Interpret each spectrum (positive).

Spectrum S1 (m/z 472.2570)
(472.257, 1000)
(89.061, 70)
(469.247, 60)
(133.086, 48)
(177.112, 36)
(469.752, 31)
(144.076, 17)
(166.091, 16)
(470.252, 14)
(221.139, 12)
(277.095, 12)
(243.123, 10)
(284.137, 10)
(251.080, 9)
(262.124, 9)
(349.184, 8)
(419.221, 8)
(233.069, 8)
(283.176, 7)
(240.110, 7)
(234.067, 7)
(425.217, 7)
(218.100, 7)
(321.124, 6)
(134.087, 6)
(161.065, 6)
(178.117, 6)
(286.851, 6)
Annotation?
Low-mass fragments fit 144.076 C5H10N3O2+, 133.086 C6H13O3+. Often a marker: 133.086 (polyethylene glycol unit); isomers are possible. It comes off at 3.9 min.

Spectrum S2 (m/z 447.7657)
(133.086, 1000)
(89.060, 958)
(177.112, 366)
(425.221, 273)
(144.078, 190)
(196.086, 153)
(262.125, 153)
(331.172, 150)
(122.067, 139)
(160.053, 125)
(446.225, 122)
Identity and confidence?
Low-mass fragments fit 133.086 C6H13O3+, 89.060 C4H9O2+. Often a marker: 133.086 (polyethylene glycol unit), 89.060 (polyethylene glycol unit); isomers are possible. It comes off at 3.9 min.

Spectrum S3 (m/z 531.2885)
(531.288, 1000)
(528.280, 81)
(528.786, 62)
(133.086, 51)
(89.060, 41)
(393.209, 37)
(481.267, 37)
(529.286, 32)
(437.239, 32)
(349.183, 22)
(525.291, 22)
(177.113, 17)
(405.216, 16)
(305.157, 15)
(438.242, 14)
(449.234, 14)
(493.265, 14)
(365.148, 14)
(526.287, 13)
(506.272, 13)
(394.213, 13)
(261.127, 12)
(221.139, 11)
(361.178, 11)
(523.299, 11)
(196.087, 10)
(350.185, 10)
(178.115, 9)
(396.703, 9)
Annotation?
Low-mass fragments fit 133.086 C6H13O3+, 89.060 C4H9O2+. Often a marker: 133.086 (polyethylene glycol unit), 89.060 (polyethylene glycol unit); isomers are possible. It comes off at 3.9 min.

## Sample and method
Source given for the study: Marine Sediment
Acquired on: impact
Extract: 50% methanol
Material: marine reef sediment
Method: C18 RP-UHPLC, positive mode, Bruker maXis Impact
Project: SEED Sediment Samples Dec 2018
